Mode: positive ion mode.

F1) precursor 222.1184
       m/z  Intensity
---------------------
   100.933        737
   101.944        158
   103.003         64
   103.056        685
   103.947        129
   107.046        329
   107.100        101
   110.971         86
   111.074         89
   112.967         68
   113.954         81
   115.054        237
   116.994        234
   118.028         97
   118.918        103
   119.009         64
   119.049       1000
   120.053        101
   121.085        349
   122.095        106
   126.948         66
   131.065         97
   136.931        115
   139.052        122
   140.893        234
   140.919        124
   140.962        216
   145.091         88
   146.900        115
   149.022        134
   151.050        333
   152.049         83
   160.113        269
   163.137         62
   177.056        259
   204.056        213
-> No formula scored well. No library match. RT = 0.4 min

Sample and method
Instrument: 6530 QTOF/MS
This injection: run type: blank
Project: sildenafil oral dosing in vivo data at rat, mouse
Keywords: sildenafil, in vivo, oral dosing, rat, mouse
